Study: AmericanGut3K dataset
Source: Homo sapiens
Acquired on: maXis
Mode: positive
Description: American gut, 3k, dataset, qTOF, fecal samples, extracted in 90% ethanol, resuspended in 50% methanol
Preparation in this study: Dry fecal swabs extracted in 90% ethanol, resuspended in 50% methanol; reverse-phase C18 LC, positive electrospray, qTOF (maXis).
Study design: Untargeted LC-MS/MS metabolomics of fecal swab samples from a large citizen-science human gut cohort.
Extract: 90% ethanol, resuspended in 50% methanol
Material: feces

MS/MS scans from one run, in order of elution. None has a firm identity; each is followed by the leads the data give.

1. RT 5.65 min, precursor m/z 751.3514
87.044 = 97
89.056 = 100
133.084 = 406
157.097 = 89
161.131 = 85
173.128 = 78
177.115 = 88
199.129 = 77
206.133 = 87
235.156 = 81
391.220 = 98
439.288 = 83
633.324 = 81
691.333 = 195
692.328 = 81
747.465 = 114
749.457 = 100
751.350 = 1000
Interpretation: Best ion formula, uncertain: C36H56NaO15+. This scan alone may not settle the call.

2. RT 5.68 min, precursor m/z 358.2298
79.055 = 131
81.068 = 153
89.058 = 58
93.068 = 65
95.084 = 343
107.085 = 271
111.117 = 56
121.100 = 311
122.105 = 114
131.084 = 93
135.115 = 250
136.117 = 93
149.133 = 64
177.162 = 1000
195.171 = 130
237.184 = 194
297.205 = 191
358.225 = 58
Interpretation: By mass alone: 131.084 C10H11+, 121.100 C9H13+, 107.085 C8H11+, 95.084 C7H11+, 79.055 C6H7+. No formula scored well. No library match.

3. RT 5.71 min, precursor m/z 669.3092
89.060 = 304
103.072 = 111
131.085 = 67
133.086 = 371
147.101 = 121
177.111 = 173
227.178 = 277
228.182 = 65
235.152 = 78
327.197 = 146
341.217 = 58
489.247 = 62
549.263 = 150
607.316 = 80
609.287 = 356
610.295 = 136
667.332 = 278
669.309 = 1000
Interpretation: Mass differences fit C2H4O2 to 609.287. Best ion formula, uncertain: C31H50NaO14+. This scan alone may not settle the call. Confidence 0.77.

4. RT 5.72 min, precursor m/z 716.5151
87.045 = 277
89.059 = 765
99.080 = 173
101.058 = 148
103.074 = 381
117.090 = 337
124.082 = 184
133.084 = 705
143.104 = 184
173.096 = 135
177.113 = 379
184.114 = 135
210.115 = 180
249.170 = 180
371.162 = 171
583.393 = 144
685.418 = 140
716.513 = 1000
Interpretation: By mass alone: 99.080 C6H11O+, 89.059 C4H9O2+. Commonly read as 89.059 (polyethylene glycol unit), though other structures fit. No formula scored well. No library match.

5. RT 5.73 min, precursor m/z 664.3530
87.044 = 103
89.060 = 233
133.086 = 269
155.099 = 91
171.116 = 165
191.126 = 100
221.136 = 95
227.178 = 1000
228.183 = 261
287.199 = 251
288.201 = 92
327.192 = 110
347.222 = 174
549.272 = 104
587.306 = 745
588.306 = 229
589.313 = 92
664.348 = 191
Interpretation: Best ion formula, uncertain: C31H54NO14+. This ion alone may not settle the call. Confidence 0.76.

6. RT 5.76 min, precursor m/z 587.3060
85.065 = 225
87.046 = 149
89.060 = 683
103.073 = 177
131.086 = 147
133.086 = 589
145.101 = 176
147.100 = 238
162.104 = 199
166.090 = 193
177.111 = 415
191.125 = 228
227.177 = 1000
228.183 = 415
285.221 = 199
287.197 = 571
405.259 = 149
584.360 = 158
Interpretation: Best ion formula, uncertain: C29H47O12+. This scan alone may not settle the call. Confidence 0.79.

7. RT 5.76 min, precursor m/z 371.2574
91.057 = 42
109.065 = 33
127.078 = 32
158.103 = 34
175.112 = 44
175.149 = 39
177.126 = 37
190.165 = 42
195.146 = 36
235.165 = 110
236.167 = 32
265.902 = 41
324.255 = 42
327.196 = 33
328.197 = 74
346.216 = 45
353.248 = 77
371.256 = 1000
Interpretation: Fragments: 177.126 C12H17O+, 175.112 C12H15O+, 109.065 C7H9O+. Best ion formula, uncertain: C24H35O3+.

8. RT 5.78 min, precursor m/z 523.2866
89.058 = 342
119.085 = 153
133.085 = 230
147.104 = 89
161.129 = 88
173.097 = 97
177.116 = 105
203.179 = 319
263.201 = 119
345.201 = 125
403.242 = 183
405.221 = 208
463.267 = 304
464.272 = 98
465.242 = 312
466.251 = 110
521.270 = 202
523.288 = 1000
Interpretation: Best ion formula, uncertain: C26H44NaO9+. This scan alone may not settle the call. Confidence 0.77.

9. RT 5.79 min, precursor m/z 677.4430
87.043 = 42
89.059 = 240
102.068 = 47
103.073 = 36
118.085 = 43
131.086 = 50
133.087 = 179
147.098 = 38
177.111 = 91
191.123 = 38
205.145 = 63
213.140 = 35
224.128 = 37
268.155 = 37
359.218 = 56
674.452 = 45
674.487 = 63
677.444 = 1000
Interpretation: By mass alone: 118.085 C5H12NO2+, 89.059 C4H9O2+, 87.043 C4H7O2+. Commonly read as 89.059 (polyethylene glycol unit), though other structures fit. No formula scored well. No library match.

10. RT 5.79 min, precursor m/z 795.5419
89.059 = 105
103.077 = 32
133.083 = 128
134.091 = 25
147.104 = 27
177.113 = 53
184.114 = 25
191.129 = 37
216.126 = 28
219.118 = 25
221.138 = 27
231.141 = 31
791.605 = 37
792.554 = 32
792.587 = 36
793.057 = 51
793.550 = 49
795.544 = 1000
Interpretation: Best ion formula, uncertain: C39H80NaO14+. This ion alone may not settle the call.

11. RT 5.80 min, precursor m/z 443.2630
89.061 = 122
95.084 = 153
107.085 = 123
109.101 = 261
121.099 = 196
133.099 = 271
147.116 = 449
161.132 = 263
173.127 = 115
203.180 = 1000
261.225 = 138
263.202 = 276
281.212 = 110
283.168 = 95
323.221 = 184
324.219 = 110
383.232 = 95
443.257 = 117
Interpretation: Ion formula C23H39O8+; adduct and structure open. This scan alone may not settle the call.

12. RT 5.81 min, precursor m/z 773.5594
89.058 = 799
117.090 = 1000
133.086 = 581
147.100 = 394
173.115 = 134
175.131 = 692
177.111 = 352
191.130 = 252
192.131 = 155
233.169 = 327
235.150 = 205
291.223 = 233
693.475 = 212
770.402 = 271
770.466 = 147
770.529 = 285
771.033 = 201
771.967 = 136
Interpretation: Tentatively CC(O)COC(C)COC(C)COC(C)COC(C)COC(C)COC(C)COC(C)COC(C)COC(C)COC(C)COC(C)COC(C)CO (C39H80O14, [M+H]+). This scan alone may not settle the call. Confidence 0.66.
Ranked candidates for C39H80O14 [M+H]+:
- CC(O)COC(C)COC(C)COC(C)COC(C)COC(C)COC(C)COC(C)COC(C)COC(C)COC(C)COC(C)COC(C)CO: 66%
- other: 34%

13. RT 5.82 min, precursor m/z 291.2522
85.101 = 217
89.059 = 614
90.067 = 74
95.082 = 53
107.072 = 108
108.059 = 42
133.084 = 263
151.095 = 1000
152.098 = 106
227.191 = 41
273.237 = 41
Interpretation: Ion C16H35O4+, likely [M+H]+ of C16H34O4; structure open. This scan alone may not settle the call. Confidence 0.87.
Ranked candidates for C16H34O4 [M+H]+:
- 2-[2-(2-decoxyethoxy)ethoxy]ethanol, CCCCCCCCCCOCCOCCOCCO: 24%
- other: 76%

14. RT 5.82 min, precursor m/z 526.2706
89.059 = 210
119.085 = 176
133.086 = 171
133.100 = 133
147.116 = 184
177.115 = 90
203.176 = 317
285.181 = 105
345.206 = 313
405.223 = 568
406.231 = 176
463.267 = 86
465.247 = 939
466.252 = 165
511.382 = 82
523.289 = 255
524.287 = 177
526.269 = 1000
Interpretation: By mass alone: 147.116 C11H15+, 133.100 C10H13+, 133.086 C6H13O3+, 119.085 C9H11+, 89.059 C4H9O2+. Commonly read as 133.086 (polyethylene glycol unit), 89.059 (polyethylene glycol unit), though other structures fit. No formula scored well. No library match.

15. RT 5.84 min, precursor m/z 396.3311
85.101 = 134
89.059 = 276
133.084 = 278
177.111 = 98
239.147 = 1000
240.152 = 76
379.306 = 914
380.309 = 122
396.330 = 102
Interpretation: Ion C20H46NO6+, likely [M+NH4]+ of C20H42O6; structure open. This scan alone may not settle the call. Confidence 0.86.
Ranked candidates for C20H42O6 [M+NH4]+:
- 2-[2-[2-[2-(2-decoxyethoxy)ethoxy]ethoxy]ethoxy]ethanol, CCCCCCCCCCOCCOCCOCCOCCOCCO: 36%
- CCCCCCC(C)CCOCCOCCOCCOCCOCCO: 6%
- CCC(C)CCCCCCOCCOCCOCCOCCOCCO: 5%
- CC(C)CCCC(C)CCOCCOCCOCCOCCOCCO: 4%
- other: 49%

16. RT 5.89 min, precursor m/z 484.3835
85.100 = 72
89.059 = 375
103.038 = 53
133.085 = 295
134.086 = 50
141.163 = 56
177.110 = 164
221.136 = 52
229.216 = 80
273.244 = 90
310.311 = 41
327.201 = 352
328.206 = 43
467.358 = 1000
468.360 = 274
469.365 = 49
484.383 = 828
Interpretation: Best ion formula, uncertain: C24H54NO8+. This scan alone may not settle the call.

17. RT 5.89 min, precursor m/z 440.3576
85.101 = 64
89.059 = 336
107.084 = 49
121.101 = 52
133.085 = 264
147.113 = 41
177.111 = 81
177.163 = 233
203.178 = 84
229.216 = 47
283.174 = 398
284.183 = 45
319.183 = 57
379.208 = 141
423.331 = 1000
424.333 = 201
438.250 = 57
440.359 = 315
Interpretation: Tentatively CCCCCCCCCCOCCOCCOCCOCCOCCOCCO or a related isomer (C22H46O7, [M+NH4]+). Confidence 0.61.
Ranked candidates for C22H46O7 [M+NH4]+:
- CCCCCCCCCCOCCOCCOCCOCCOCCOCCO: 61%
- CC(C)CCCCCCCOCCOCCOCCOCCOCCOCCO: 5%
- CCCCCC(CCC)COCCOCCOCCOCCOCCOCCO: 3%
- other: 31%

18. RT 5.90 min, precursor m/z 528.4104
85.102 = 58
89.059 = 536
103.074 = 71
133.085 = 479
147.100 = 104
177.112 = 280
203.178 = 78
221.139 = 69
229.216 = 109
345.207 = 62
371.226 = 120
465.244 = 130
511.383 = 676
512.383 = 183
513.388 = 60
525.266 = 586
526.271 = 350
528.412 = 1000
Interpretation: Mass differences fit NH3 to 511.383. By mass alone: 133.085 C6H13O3+, 89.059 C4H9O2+. Commonly read as 133.085 (polyethylene glycol unit), 89.059 (polyethylene glycol unit), though other structures fit. No formula scored well. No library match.

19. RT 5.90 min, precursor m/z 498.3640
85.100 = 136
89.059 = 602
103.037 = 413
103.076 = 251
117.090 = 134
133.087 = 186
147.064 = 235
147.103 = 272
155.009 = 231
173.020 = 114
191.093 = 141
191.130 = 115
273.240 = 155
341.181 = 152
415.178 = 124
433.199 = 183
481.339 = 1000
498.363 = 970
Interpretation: Ion formula C24H52NO9+; adduct and structure open. Likely class: Carboxylic acids and derivatives. This scan alone may not settle the call. Confidence 0.98.

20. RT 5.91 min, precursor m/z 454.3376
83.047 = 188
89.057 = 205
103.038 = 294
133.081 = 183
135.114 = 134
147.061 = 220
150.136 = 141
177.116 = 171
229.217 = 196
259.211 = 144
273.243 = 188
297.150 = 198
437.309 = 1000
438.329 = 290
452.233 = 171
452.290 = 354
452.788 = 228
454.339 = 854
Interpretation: Mass differences fit NH3 to 437.309. By mass alone: 103.038 C4H7O3+. No formula scored well. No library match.

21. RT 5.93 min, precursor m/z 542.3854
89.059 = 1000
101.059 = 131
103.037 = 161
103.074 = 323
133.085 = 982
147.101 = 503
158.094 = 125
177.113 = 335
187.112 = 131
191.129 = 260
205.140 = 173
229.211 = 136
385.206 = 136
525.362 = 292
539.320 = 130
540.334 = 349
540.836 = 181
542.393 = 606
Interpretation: By mass alone: 147.101 C7H15O3+, 103.037 C4H7O3+, 101.059 C5H9O2+, 89.059 C4H9O2+. Commonly read as 89.059 (polyethylene glycol unit), though other structures fit. No formula scored well. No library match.

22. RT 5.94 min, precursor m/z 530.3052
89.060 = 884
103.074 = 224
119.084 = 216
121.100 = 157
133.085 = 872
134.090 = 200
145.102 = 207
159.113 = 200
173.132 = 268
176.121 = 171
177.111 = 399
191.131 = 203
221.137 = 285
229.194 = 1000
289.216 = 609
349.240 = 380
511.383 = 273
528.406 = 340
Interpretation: By mass alone: 173.132 C13H17+, 133.085 C6H13O3+, 121.100 C9H13+, 119.084 C9H11+, 89.060 C4H9O2+. Commonly read as 133.085 (polyethylene glycol unit), 89.060 (polyethylene glycol unit), though other structures fit. No formula scored well. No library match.

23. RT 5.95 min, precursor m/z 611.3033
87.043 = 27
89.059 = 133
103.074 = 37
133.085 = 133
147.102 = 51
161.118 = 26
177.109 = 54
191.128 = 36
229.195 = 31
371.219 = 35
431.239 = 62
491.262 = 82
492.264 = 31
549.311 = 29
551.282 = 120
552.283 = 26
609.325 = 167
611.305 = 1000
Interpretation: Mass differences fit C6H12O6 to 431.239. By mass alone: 89.059 C4H9O2+, 87.043 C4H7O2+. Commonly read as 89.059 (polyethylene glycol unit), though other structures fit. No formula scored well. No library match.

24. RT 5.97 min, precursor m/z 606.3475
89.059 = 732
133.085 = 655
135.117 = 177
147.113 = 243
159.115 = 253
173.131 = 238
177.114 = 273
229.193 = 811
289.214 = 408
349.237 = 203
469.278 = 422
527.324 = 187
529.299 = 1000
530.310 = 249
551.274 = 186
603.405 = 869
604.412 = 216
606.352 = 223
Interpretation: Best ion formula, uncertain: C29H52NO12+. This scan alone may not settle the call. Confidence 0.80.

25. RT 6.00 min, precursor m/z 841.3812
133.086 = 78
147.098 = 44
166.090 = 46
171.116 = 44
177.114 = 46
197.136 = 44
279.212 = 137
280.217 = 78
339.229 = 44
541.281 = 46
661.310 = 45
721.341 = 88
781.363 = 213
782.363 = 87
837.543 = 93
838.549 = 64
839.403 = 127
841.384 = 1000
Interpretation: Mass differences fit C6H12O6 to 661.310. Best ion formula, uncertain: C41H54N8NaO10+. This scan alone may not settle the call. Confidence 0.75.
